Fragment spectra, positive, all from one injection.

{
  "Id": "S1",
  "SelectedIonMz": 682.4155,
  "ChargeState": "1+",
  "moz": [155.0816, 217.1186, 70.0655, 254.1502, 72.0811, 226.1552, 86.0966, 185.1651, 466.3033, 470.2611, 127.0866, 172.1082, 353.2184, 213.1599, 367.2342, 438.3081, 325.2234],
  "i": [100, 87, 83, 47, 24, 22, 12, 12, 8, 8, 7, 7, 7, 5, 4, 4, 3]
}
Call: Fragments with one fitting formula: 172.1082 C7H14N3O2+, 155.0816 C7H11N2O2+, 127.0866 C6H11N2O+, 86.0966 C5H12N+, 72.0811 C4H10N+, 70.0655 C4H8N+. Possible markers: 70.0655 (proline immonium). Formula: undetermined. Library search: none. Retention 4.6 min.

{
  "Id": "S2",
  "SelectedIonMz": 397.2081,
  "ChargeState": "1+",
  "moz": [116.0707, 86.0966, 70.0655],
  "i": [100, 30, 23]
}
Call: Likely formula C18H28N4O6 ([M+H]+, ion C18H29N4O6+). Confidence 0.87. Retention 4.6 min.
Chance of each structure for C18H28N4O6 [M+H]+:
- CC(C)CC(NC(=O)CNC(=O)C1CCC(=O)N1)C(=O)N1CCCC1C(=O)O (in silico) (0.14)
- CCC(C)C(NC(=O)CNC(=O)C1CCC(=O)N1)C(=O)N1CCCC1C(=O)O (in silico) (0.06)
- not listed (0.80)
Peak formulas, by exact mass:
- 116.0707 = C5H10NO2+
- 86.0966 = C5H12N+
- 70.0655 = C4H8N+

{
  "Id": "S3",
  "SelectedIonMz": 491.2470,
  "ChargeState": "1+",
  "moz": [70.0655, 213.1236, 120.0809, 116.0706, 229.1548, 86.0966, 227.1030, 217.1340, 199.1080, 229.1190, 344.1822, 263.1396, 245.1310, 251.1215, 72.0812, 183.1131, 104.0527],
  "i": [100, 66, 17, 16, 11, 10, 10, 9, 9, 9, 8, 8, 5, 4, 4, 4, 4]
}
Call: Fragments with one fitting formula: 120.0809 C8H10N+, 116.0706 C5H10NO2+, 86.0966 C5H12N+, 70.0655 C4H8N+. Possible markers: 120.0809 (phenylalanine immonium), 70.0655 (proline immonium). Formula: undetermined. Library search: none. Retention 4.6 min.

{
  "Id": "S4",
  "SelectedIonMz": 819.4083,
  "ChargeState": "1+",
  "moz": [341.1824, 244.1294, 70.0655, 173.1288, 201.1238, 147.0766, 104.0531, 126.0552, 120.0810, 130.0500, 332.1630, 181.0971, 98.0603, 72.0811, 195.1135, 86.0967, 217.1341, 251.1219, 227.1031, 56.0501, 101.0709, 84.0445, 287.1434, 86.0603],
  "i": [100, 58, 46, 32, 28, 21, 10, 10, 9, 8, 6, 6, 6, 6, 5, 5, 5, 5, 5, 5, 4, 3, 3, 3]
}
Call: Ion formula probably C38H59N8O10S+. Confidence 0.75. Retention 4.6 min.
Peak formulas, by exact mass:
- 341.1824 = C15H25N4O5+
- 244.1294 = C10H18N3O4+
- 217.1341 = C13H17N2O+
- 201.1238 = C9H17N2O3+
- 173.1288 = C8H17N2O2+
- 147.0766 = C5H11N2O3+
- 130.0500 = C5H8NO3+
- 126.0552 = C6H8NO2+
- 120.0810 = C8H10N+
- 104.0531 = C4H10NS+
- 98.0603 = C5H8NO+
- 86.0967 = C5H12N+
- 72.0811 = C4H10N+
- 70.0655 = C4H8N+
- 56.0501 = C3H6N+

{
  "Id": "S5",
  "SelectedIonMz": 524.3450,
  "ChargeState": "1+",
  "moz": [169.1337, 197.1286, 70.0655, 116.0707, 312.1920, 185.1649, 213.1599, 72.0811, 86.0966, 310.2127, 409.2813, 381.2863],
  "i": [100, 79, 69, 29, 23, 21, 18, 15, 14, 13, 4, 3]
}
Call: [M+H]+ of C26H45N5O6; a weak lead is CC(C)CC(NC(=O)C(N)C(C)C)C(=O)N1CCCC1C(=O)NC(C(=O)N1CCCC1C(=O)O)C(C)C or something close to it. Likely class: Polypeptides. Confidence 0.61. Retention 4.6 min.
Chance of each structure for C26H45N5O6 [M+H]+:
- CC(C)CC(NC(=O)C(N)C(C)C)C(=O)N1CCCC1C(=O)NC(C(=O)N1CCCC1C(=O)O)C(C)C (0.61)
- CCC(C)C(NC(=O)C(N)C(C)C)C(=O)N1CCCC1C(=O)NC(C(=O)N1CCCC1C(=O)O)C(C)C (in silico) (0.03)
- not listed (0.36)
Peak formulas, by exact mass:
- 312.1920 = C15H26N3O4+
- 310.2127 = C16H28N3O3+
- 213.1599 = C11H21N2O2+
- 197.1286 = C10H17N2O2+
- 185.1649 = C10H21N2O+
- 169.1337 = C9H17N2O+
- 116.0707 = C5H10NO2+
- 86.0966 = C5H12N+
- 72.0811 = C4H10N+
- 70.0655 = C4H8N+

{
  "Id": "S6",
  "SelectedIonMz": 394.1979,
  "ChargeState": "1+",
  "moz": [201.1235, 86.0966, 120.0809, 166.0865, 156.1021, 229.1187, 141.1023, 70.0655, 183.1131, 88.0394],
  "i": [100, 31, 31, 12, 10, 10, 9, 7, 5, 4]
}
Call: [M+H]+ of C19H27N3O6; a weak lead is Asp-Ile-Phe, CCC(C)C(NC(=O)C(N)CC(=O)O)C(=O)NC(Cc1ccccc1)C(=O)O or something close to it. Likely class: Polypeptides. Confidence 0.52. Retention 4.7 min.
Chance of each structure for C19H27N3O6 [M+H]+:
- Asp-Ile-Phe, CCC(C)C(NC(=O)C(N)CC(=O)O)C(=O)NC(Cc1ccccc1)C(=O)O (0.52)
- Asp-Leu-Phe, CC(C)CC(NC(=O)C(N)CC(=O)O)C(=O)NC(Cc1ccccc1)C(=O)O (0.07)
- not listed (0.41)
Peak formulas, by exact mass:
- 229.1187 = C10H17N2O4+ (loss of C9H11NO2)
- 201.1235 = C9H17N2O3+ (loss of C10H11NO3)
- 183.1131 = C9H15N2O2+
- 166.0865 = C9H12NO2+
- 156.1021 = C8H14NO2+
- 141.1023 = C7H13N2O+
- 120.0809 = C8H10N+
- 86.0966 = C5H12N+
- 70.0655 = C4H8N+

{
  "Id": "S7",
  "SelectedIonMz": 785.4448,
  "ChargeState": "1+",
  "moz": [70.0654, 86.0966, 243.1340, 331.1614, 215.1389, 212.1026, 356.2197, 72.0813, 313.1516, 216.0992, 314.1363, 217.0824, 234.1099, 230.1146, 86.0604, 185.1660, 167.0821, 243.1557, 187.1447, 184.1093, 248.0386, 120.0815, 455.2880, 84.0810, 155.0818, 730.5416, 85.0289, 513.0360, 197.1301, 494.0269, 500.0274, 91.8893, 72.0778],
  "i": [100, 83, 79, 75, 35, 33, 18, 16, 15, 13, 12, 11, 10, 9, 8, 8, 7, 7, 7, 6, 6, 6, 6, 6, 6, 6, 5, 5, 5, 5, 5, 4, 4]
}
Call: Fragments with one fitting formula: 167.0821 C8H11N2O2+, 155.0818 C7H11N2O2+, 86.0966 C5H12N+, 86.0604 C4H8NO+, 85.0289 C4H5O2+, 84.0810 C5H10N+, 72.0813 C4H10N+, 70.0654 C4H8N+. Possible markers: 86.0966 (leucine or isoleucine immonium), 70.0654 (proline immonium). Formula: undetermined. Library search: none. Retention 4.7 min.

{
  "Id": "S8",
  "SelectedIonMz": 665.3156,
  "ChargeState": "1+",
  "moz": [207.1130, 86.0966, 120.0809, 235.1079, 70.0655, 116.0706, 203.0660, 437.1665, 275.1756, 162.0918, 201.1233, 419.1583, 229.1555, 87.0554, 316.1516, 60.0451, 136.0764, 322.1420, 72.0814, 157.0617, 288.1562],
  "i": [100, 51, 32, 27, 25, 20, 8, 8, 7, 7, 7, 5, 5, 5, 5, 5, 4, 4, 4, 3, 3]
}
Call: Likely formula C30H44N6O11 ([M+H]+, ion C30H45N6O11+). Confidence 0.77. Retention 4.7 min.
Peak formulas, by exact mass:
- 437.1665 = C19H25N4O8+
- 275.1756 = C16H23N2O2+
- 235.1079 = C12H15N2O3+
- 229.1555 = C11H21N2O3+
- 207.1130 = C11H15N2O2+
- 203.0660 = C7H11N2O5+
- 201.1233 = C9H17N2O3+
- 162.0918 = C10H12NO+
- 136.0764 = C8H10NO+
- 120.0809 = C8H10N+
- 116.0706 = C5H10NO2+
- 87.0554 = C3H7N2O+
- 86.0966 = C5H12N+
- 70.0655 = C4H8N+
- 60.0451 = C2H6NO+

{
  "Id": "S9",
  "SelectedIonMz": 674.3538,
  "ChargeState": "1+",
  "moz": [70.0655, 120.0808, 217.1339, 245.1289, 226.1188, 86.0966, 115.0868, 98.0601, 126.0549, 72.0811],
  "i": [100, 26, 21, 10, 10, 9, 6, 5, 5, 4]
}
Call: [M+H]+ of C32H47N7O9; a weak lead is CC(C)C(NC(=O)C(CO)NC(=O)C(CCC(N)=O)NC(=O)C1CCCN1C(=O)C1CCCN1C(=O)C(N)Cc1ccccc1)C(=O)O or something close to it. Likely class: Polypeptides. Confidence 0.70. Retention 4.7 min.
Chance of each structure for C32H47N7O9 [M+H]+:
- CC(C)C(NC(=O)C(CO)NC(=O)C(CCC(N)=O)NC(=O)C1CCCN1C(=O)C1CCCN1C(=O)C(N)Cc1ccccc1)C(=O)O (0.70)
- not listed (0.30)
Peak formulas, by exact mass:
- 245.1289 = C14H17N2O2+
- 226.1188 = C10H16N3O3+
- 217.1339 = C13H17N2O+
- 126.0549 = C6H8NO2+
- 120.0808 = C8H10N+
- 115.0868 = C5H11N2O+
- 98.0601 = C5H8NO+
- 86.0966 = C5H12N+
- 70.0655 = C4H8N+

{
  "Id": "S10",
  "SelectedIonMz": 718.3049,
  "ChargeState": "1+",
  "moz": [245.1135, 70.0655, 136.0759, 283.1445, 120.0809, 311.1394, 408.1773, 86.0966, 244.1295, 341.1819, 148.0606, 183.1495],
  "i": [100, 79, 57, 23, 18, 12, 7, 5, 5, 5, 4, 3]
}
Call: Fragments with one fitting formula: 136.0759 C8H10NO+, 120.0809 C8H10N+, 86.0966 C5H12N+, 70.0655 C4H8N+. Possible markers: 136.0759 (tyrosine immonium), 120.0809 (phenylalanine immonium), 70.0655 (proline immonium). Formula: undetermined. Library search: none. Retention 4.7 min.

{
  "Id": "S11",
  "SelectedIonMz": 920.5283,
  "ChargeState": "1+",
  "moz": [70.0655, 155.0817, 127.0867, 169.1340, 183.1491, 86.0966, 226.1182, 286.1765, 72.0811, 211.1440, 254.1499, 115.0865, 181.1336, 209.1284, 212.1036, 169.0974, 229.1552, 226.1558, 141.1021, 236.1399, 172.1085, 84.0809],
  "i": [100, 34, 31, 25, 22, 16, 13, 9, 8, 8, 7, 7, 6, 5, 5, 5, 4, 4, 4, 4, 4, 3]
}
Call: Fragments with one fitting formula: 169.1340 C9H17N2O+, 155.0817 C7H11N2O2+, 127.0867 C6H11N2O+, 115.0865 C5H11N2O+, 86.0966 C5H12N+, 72.0811 C4H10N+, 70.0655 C4H8N+. Possible markers: 86.0966 (leucine or isoleucine immonium), 70.0655 (proline immonium). Formula: undetermined. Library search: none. Retention 4.7 min.

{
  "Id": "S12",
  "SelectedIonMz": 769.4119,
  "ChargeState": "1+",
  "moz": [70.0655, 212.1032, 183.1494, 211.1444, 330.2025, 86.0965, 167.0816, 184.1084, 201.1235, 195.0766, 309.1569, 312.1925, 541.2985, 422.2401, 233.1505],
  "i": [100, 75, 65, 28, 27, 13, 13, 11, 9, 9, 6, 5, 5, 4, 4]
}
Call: Likely formula C34H56N8O12 ([M+H]+, ion C34H57N8O12+). Confidence 0.80. Retention 4.7 min.
Peak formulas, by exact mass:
- 330.2025 = C15H28N3O5+
- 212.1032 = C9H14N3O3+
- 211.1444 = C11H19N2O2+
- 201.1235 = C9H17N2O3+
- 195.0766 = C9H11N2O3+
- 184.1084 = C8H14N3O2+
- 183.1494 = C10H19N2O+
- 167.0816 = C8H11N2O2+
- 86.0965 = C5H12N+
- 70.0655 = C4H8N+

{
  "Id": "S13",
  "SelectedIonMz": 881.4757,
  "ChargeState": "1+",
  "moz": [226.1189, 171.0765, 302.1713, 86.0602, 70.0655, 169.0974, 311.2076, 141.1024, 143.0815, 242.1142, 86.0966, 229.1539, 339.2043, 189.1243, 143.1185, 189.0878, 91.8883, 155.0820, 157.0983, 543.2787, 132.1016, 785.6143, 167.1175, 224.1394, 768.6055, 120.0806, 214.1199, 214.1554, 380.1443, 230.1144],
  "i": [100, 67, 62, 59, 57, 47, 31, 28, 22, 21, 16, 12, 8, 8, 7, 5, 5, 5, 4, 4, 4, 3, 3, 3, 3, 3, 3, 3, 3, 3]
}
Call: Fragments with one fitting formula: 171.0765 C7H11N2O3+, 169.0974 C8H13N2O2+, 143.1185 C7H15N2O+, 143.0815 C6H11N2O2+, 141.1024 C7H13N2O+, 86.0966 C5H12N+, 86.0602 C4H8NO+, 70.0655 C4H8N+. Possible markers: 86.0966 (leucine or isoleucine immonium), 70.0655 (proline immonium). Formula: undetermined. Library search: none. Retention 4.7 min.

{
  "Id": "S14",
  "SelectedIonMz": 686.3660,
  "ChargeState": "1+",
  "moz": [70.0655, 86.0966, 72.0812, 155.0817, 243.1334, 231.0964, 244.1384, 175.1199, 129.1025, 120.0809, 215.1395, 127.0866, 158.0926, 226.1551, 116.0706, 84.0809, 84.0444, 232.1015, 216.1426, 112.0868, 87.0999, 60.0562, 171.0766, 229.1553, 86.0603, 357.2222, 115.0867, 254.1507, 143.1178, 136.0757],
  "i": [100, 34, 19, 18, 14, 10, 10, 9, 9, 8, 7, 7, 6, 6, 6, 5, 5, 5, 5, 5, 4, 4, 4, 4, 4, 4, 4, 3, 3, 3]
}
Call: Fragments with one fitting formula: 158.0926 C6H12N3O2+, 155.0817 C7H11N2O2+, 129.1025 C6H13N2O+, 127.0866 C6H11N2O+, 120.0809 C8H10N+, 116.0706 C5H10NO2+, 86.0966 C5H12N+, 84.0809 C5H10N+, 84.0444 C4H6NO+, 72.0812 C4H10N+, 70.0655 C4H8N+. Possible markers: 86.0966 (leucine or isoleucine immonium), 70.0655 (proline immonium). Formula: undetermined. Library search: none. Retention 4.7 min.

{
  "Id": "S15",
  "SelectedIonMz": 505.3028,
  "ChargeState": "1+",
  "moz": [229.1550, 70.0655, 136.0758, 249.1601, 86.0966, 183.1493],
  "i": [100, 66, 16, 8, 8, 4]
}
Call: [M+H]+ of C26H40N4O6; a weak lead is CCC(C)C(NC(=O)C1CCCN1C(=O)C(NC(=O)C(N)Cc1ccc(O)cc1)C(C)CC)C(=O)O or something close to it. Confidence 0.53. Retention 4.7 min.
Peak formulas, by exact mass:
- 249.1601 = C14H21N2O2+
- 229.1550 = C11H21N2O3+
- 136.0758 = C8H10NO+
- 86.0966 = C5H12N+
- 70.0655 = C4H8N+

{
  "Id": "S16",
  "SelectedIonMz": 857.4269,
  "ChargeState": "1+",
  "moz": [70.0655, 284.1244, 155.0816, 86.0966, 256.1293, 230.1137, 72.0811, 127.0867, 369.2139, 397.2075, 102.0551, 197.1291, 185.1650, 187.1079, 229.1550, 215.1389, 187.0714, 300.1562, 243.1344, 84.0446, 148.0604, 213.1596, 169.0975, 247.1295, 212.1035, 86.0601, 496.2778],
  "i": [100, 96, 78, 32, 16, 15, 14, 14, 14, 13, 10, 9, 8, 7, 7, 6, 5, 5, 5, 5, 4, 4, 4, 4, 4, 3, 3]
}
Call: Fragments with one fitting formula: 155.0816 C7H11N2O2+, 127.0867 C6H11N2O+, 102.0551 C4H8NO2+, 86.0966 C5H12N+, 84.0446 C4H6NO+, 72.0811 C4H10N+, 70.0655 C4H8N+. Possible markers: 86.0966 (leucine or isoleucine immonium), 70.0655 (proline immonium). Formula: undetermined. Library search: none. Retention 4.7 min.

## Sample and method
Sample origin: Bacteroides thetaiotaomicron
Mass spectrometer: Q Exactive
Preparation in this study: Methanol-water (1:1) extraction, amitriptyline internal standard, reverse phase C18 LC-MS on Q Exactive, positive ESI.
Setting: anaerobic
Strain: VPI-5482
Medium: diluted BHI
Dose: 100 uL
Method: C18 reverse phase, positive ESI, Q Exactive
Treatment: reference chemical mix
Material: culture supernatant
Time: 6 h
Extract: methanol-water (1:1)
Dataset: Bacteroides thetaiotaomicron
Keywords: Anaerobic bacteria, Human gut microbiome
